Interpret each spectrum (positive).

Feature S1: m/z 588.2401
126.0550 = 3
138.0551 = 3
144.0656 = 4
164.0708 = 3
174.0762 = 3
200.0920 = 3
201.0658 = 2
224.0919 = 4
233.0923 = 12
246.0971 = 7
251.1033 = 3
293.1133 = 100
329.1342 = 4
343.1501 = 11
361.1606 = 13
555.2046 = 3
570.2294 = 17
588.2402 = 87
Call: Losses from the precursor: H2O to 570.2294. Candidate ion formulas, none certain: C25H38N3O13+ (100% of fragment height). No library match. It comes off at 6.7 min.

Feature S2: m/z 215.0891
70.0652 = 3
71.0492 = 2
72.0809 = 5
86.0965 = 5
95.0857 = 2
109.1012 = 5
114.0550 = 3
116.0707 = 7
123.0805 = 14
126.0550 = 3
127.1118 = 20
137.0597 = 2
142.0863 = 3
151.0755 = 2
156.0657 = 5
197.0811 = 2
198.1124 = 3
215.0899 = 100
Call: Fragments with one fitting formula: 156.0657 C7H10NO3+, 142.0863 C7H12NO2+, 72.0809 C4H10N+, 71.0492 C4H7O+, 70.0652 C4H8N+. Formula: undetermined. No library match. It comes off at 6.7 min.

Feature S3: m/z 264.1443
84.0445 = 25 = C4H6NO+
104.0705 = 22 = C4H10NO2+
110.0598 = 14 = C6H8NO+
111.0441 = 26 = C6H7O2+
126.0550 = 71 = C6H8NO2+
128.0706 = 22 = C6H10NO2+
138.0551 = 25 = C7H8NO2+
148.0424 = 15
154.0498 = 22
154.0864 = 18 = C8H12NO2+
196.0970 = 30 = C10H14NO3+
214.0705 = 14
214.1076 = 56 = C10H16NO4+
218.1171 = 16
232.0810 = 22
232.1181 = 100 = C10H18NO5+
246.1119 = 47
246.1331 = 26 = C11H20NO5+
Call: Tentative composition C11H22NO6+. It comes off at 6.7 min.

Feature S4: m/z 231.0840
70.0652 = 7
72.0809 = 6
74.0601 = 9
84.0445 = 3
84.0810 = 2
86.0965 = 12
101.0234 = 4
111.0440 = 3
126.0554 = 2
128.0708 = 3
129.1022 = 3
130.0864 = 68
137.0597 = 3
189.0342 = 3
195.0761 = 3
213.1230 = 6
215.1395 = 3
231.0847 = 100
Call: Fragments with one fitting formula: 84.0445 C4H6NO+, 74.0601 C3H8NO+, 72.0809 C4H10N+, 70.0652 C4H8N+. Formula: undetermined. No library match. It comes off at 6.8 min.

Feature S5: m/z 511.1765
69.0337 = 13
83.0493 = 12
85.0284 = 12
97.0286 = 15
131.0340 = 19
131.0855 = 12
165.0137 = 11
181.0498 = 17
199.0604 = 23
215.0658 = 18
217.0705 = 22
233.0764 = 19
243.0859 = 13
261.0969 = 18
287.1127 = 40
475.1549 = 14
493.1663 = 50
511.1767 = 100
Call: Losses from the precursor: H2O to 493.1663, 2 H2O to 475.1549. Candidate ion formulas, none certain: C19H31N2O14+ (96% of fragment height). If C19H31N2O14+: peaks explained: 493.1663 C19H29N2O13+, 475.1549 C19H27N2O12+, 287.1127 C13H19O7+, 261.0969 C11H17O7+, 243.0859 C11H15O6+, 233.0764 C8H13N2O6+, 217.0705 C9H13O6+, 215.0658 C8H11N2O5+, 199.0604 C9H11O5+, 181.0498 C9H9O4+, 165.0137 C3H5N2O6+, 131.0855 C10H11+, 131.0340 C5H7O4+, 97.0286 C5H5O2+, 85.0284 C4H5O2+, 83.0493 C5H7O+, 69.0337 C4H5O+. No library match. It comes off at 6.8 min.

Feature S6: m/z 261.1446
72.0809 = 25 = C4H10N+
118.0863 = 31 = C5H12NO2+
152.0708 = 29 = C8H10NO2+
153.0741 = 46
155.0896 = 24
161.1005 = 20
169.0973 = 28 = C8H13N2O2+
170.0815 = 20 = C8H12NO3+
172.0428 = 64
183.0849 = 38
183.1130 = 20 = C9H15N2O2+
211.1079 = 27 = C10H15N2O3+
213.0954 = 20
215.1110 = 100
225.0956 = 36
229.1185 = 45 = C10H17N2O4+
243.1342 = 42 = C11H19N2O4+
261.1461 = 26 = C11H21N2O5+ (precursor)
Call: Tentative composition C11H21N2O5+. This ion alone may not settle the call. It comes off at 6.8 min.

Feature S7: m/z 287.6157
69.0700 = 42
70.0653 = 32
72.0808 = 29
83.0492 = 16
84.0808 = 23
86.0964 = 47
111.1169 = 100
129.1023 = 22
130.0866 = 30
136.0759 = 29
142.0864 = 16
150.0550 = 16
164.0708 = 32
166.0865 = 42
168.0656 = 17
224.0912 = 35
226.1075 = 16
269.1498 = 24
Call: Fragments with one fitting formula: 86.0964 C5H12N+, 84.0808 C5H10N+, 83.0492 C5H7O+, 72.0808 C4H10N+, 70.0653 C4H8N+, 69.0700 C5H9+. Formula: undetermined. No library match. It comes off at 6.8 min.

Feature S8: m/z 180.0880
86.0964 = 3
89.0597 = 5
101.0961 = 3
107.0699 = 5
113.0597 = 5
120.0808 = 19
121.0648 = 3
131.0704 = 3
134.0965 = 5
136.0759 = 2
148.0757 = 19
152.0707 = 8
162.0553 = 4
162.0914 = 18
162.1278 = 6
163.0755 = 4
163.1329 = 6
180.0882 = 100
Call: Tentative composition C7H10N5O+. This spectrum alone may not be enough to confirm it. It comes off at 6.8 min.

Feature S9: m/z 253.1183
86.0962 = 4 = C5H12N+
120.0805 = 3 = C8H10N+
124.0759 = 7 = C7H10NO+
136.0758 = 45 = C8H10NO+
171.0226 = 4
189.0337 = 7
191.0497 = 6
193.0973 = 4 = C10H13N2O2+
194.0805 = 3 = C10H12NO3+
203.0497 = 6
207.1120 = 5 = C11H15N2O2+
208.1326 = 3
221.0917 = 5 = C11H13N2O3+
235.0730 = 4
235.1061 = 18
235.1441 = 17
236.0920 = 6 = C12H14NO4+
253.1172 = 100 = C12H17N2O4+ (precursor)
Call: C12H17N2O4+; most likely C12H16N2O4 as [M+H]+. No structure assigned. It comes off at 6.8 min.

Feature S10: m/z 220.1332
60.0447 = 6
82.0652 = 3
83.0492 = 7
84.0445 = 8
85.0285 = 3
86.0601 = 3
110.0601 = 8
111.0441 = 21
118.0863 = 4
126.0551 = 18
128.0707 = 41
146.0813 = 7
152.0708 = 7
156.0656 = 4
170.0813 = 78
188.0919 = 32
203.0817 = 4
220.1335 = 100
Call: C13H18NO2+; most likely C13H17NO2 as [M+H]+. No structure assigned. It comes off at 6.9 min.

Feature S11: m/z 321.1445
84.0442 = 2 = C4H6NO+
110.0600 = 2 = C6H8NO+
176.1069 = 3 = C11H14NO+
194.0808 = 2 = C10H12NO3+
271.1282 = 2 = C12H19N2O5+
275.1020 = 2 = C14H15N2O4+
275.1387 = 2 = C15H19N2O3+
277.1176 = 2 = C14H17N2O4+
277.1545 = 3 = C15H21N2O3+
285.1234 = 2 = C16H17N2O3+
289.1175 = 2 = C15H17N2O4+
289.1385 = 4
303.0979 = 6
303.1343 = 9 = C16H19N2O4+
303.1537 = 2
303.1703 = 2
312.1554 = 2
321.1439 = 100 = C16H21N2O5+ (precursor)
Call: C16H21N2O5+; most likely C16H20N2O5 as [M+H]+. No structure assigned. It comes off at 6.9 min.

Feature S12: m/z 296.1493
88.0394 = 6 = C3H6NO2+
117.0546 = 3 = C5H9O3+
148.0425 = 2
166.0864 = 2 = C9H12NO2+
178.0864 = 3 = C10H12NO2+
180.0880 = 3
194.1178 = 2 = C11H16NO2+
232.0960 = 2 = C13H14NO3+
236.1136 = 3
236.1276 = 8 = C13H18NO3+
238.1074 = 7 = C12H16NO4+
250.1063 = 2
254.1383 = 2 = C13H20NO4+
278.1011 = 6
278.1212 = 2
278.1365 = 7
278.1741 = 3
296.1487 = 100 = C15H22NO5+ (precursor)
Call: C15H22NO5+; most likely C15H21NO5 as [M+H]+. No structure assigned. It comes off at 6.9 min.

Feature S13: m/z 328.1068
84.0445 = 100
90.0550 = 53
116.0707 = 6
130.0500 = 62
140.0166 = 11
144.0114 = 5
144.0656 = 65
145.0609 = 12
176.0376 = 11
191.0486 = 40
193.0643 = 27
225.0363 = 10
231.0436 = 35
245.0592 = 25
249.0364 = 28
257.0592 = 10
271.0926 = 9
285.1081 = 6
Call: Fragments with one fitting formula: 145.0609 C5H9N2O3+, 144.0656 C6H10NO3+, 130.0500 C5H8NO3+, 116.0707 C5H10NO2+, 90.0550 C3H8NO2+, 84.0445 C4H6NO+. Candidate ion formulas, none certain: C12H18N5O4S+ (85% of fragment height). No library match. It comes off at 6.9 min.

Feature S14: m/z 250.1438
84.0445 = 3 = C4H6NO+
96.0445 = 2 = C5H6NO+
126.0551 = 11 = C6H8NO2+
138.0551 = 11 = C7H8NO2+
140.0708 = 5 = C7H10NO2+
141.0547 = 4 = C7H9O3+
156.0655 = 2 = C7H10NO3+
158.0814 = 5 = C7H12NO3+
168.0657 = 6 = C8H10NO3+
176.1068 = 2 = C11H14NO+
182.0814 = 8 = C9H12NO3+
200.0919 = 13
204.1022 = 3 = C12H14NO2+
218.1026 = 11
232.0967 = 9
232.1173 = 3
232.1331 = 5 = C14H18NO2+
250.1433 = 100 = C14H20NO3+ (precursor)
Call: Composition C14H20NO3+; not identified further. It comes off at 6.9 min.

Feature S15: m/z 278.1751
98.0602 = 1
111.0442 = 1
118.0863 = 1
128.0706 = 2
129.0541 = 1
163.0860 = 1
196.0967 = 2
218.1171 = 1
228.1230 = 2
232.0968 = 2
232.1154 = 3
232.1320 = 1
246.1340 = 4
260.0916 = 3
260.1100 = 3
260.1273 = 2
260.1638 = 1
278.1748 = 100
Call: Tentative composition C16H24NO3+. This spectrum alone may not be enough to confirm it. It comes off at 6.9 min.

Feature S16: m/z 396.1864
84.0444 = 11 = C4H6NO+
98.0601 = 11 = C5H8NO+
111.0442 = 12 = C6H7O2+
116.0708 = 17 = C5H10NO2+
126.0550 = 39 = C6H8NO2+
128.0706 = 15 = C6H10NO2+
138.0552 = 100 = C7H8NO2+
141.0550 = 9 = C7H9O3+
144.0658 = 12 = C6H10NO3+
160.0971 = 10 = C7H14NO3+
168.0658 = 67 = C8H10NO3+
170.0815 = 22 = C8H12NO3+
186.0765 = 17 = C8H12NO4+
188.0918 = 13 = C8H14NO4+
200.0920 = 20 = C9H14NO4+
204.0869 = 25 = C8H14NO5+
218.1028 = 43 = C9H16NO5+
378.1201 = 10
Call: [M+H]+ of C16H29NO10; a weak lead is COC1OC(C)C(OC2OC(CO)C(O)C(OC)C2NC(C)=O)C(O)C1O or something close to it. Likely class: Organooxygen compounds. It comes off at 6.9 min.

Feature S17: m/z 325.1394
84.0445 = 3 = C4H6NO+
85.0286 = 4 = C4H5O2+
136.0759 = 6 = C8H10NO+
165.0548 = 6 = C9H9O3+
182.0813 = 6 = C9H12NO3+
262.1075 = 3 = C14H16NO4+
263.1028 = 3 = C13H15N2O4+
263.1387 = 4 = C14H19N2O3+
265.1188 = 3 = C13H17N2O4+
279.0981 = 3 = C13H15N2O5+
279.1341 = 4 = C14H19N2O4+
289.1186 = 6 = C15H17N2O4+
293.1125 = 4 = C14H17N2O5+
307.0946 = 6
307.1276 = 25
307.1673 = 3
308.1113 = 6
325.1403 = 100 = C15H21N2O6+ (precursor)
Call: C15H21N2O6+; most likely C15H20N2O6 as [M+H]+. No structure assigned. Likely class: Carboxylic acids and derivatives. It comes off at 6.9 min.

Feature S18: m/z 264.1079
84.0445 = 33 = C4H6NO+
111.0442 = 17 = C6H7O2+
126.0551 = 100 = C6H8NO2+
128.0708 = 18 = C6H10NO2+
138.0551 = 20 = C7H8NO2+
154.0499 = 37 = C7H8NO3+
168.0658 = 15 = C8H10NO3+
172.0607 = 12 = C7H10NO4+
196.0606 = 16 = C9H10NO4+
196.0969 = 14
214.0713 = 18 = C9H12NO5+
214.1074 = 29
218.1180 = 18
220.1338 = 9
232.0823 = 28 = C9H14NO6+
232.1184 = 43
246.0763 = 10
246.1124 = 75
Call: Tentative composition C10H18NO7+. This spectrum alone may not be enough to confirm it. It comes off at 6.9 min.

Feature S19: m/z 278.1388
111.0439 = 2 = C6H7O2+
118.0858 = 2 = C5H12NO2+
128.0706 = 2 = C6H10NO2+
129.0543 = 2 = C6H9O3+
228.1230 = 3 = C11H18NO4+
232.0972 = 3 = C13H14NO3+
232.1156 = 3
232.1320 = 2
234.1117 = 1 = C13H16NO3+
234.1486 = 2 = C14H20NO2+
246.0972 = 2
246.1341 = 4
260.0909 = 5
260.1101 = 2
260.1273 = 4 = C15H18NO3+
260.1642 = 1
261.1226 = 2
278.1378 = 100 = C15H20NO4+ (precursor)
Call: Tentative composition C15H20NO4+. It comes off at 7.0 min.

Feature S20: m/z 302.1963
62.0603 = 3 = C2H8NO+
72.0808 = 2
81.0700 = 2
84.0809 = 3 = C5H10N+
86.0965 = 5 = C5H12N+
102.0915 = 61 = C5H12NO+
123.1169 = 20 = C9H15+
128.1071 = 3 = C7H14NO+
129.1022 = 1
130.0865 = 1
172.1081 = 2
185.1648 = 1
202.1074 = 4 = C9H16NO4+
203.0812 = 1
224.0914 = 1
284.1254 = 1
284.1496 = 3
302.1953 = 100 = C15H28NO5+ (precursor)
Call: [M+H]+ of C15H27NO5; best candidate, uncertain: CC1(C)CC(OC(=O)CCC(=O)O)CC(C)(C)N1CCO. It comes off at 7.0 min.
Possible structures for C15H27NO5 [M+H]+ (probability): CC1(C)CC(OC(=O)CCC(=O)O)CC(C)(C)N1CCO 0.61; CC1(C)CC(O)CC(C)(C)N1CCOC(=O)CCC(=O)O 0.05; CCON1C(C)(C)CC(OC(=O)CCC(=O)O)CC1(C)C 0.04; CC(O)N1C(C)(C)CC(OC(=O)CCC(=O)O)CC1(C)C 0.03; other 0.27

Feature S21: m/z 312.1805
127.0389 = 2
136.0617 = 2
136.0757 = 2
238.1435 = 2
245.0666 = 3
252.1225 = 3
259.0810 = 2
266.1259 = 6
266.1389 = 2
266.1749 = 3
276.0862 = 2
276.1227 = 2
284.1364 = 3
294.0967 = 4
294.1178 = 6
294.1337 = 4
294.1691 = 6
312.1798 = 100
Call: Tentative composition C16H26NO5+. This ion alone may not settle the call. It comes off at 7.0 min.

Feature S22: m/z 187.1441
67.0544 = 23 = C5H7+
72.0809 = 41 = C4H10N+
81.0700 = 20 = C6H9+
84.0808 = 26 = C5H10N+
86.0965 = 100 = C5H12N+
99.0441 = 25 = C5H7O2+
109.0649 = 22 = C7H9O+
109.1013 = 70 = C8H13+
127.0391 = 43
127.0755 = 33 = C7H11O2+
129.1023 = 20 = C6H13N2O+
130.0864 = 21 = C6H12NO2+
144.1021 = 65 = C7H14NO2+
155.0341 = 20
161.1286 = 66 = C7H17N2O2+
169.0861 = 18
172.1083 = 29
173.1175 = 27
Call: C9H19N2O2+; most likely C9H18N2O2 as [M+H]+. No structure assigned. It comes off at 7.0 min.

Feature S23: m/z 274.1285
56.0498 = 5 = C3H6N+
74.0602 = 6 = C3H8NO+
84.0445 = 8 = C4H6NO+
86.0965 = 16 = C5H12N+
88.0757 = 27 = C4H10NO+
90.0550 = 9 = C3H8NO2+
129.1023 = 7
139.0391 = 8 = C7H7O3+
144.0656 = 10 = C6H10NO3+
161.0921 = 17
167.0341 = 8
182.0813 = 6 = C9H12NO3+
200.0916 = 7 = C9H14NO4+
224.0924 = 7 = C11H14NO4+
228.1235 = 10 = C11H18NO4+
238.1079 = 6 = C12H16NO4+
256.1187 = 27 = C12H18NO5+
274.1281 = 100 = C12H20NO6+ (precursor)
Call: C12H20NO6+; most likely C12H19NO6 as [M+H]+. No structure assigned. It comes off at 7.0 min.

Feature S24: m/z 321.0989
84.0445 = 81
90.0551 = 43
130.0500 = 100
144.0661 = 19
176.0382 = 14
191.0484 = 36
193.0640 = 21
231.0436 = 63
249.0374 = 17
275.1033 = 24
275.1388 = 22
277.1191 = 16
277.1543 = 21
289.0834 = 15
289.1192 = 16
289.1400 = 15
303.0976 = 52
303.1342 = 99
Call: Fragments with one fitting formula: 130.0500 C5H8NO3+, 90.0551 C3H8NO2+, 84.0445 C4H6NO+. Formula: undetermined. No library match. It comes off at 7.0 min.

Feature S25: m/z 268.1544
120.0810 = 2 = C8H10N+
180.1020 = 2 = C10H14NO2+
190.0865 = 1 = C11H12NO2+
194.1175 = 1 = C11H16NO2+
208.0970 = 2 = C11H14NO3+
208.1332 = 1 = C12H18NO2+
222.1122 = 1 = C12H16NO3+
222.1485 = 1 = C13H20NO2+
224.1179 = 1
232.0964 = 1
236.0550 = 1
236.0915 = 1
250.0710 = 2
250.1068 = 7
250.1191 = 1
250.1433 = 4 = C14H20NO3+
250.1797 = 1
268.1539 = 100 = C14H22NO4+ (precursor)
Call: Composition C14H22NO4+; not identified further. It comes off at 7.0 min.

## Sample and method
Listed for the study as a whole: Synechococcus, environmental samples
Acquired on: Q Exactive HF
Preparation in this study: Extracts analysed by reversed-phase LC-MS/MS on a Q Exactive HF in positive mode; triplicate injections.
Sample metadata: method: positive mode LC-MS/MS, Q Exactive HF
Data set: DOM Interlab-LCMS 2021 - Lab24
Repository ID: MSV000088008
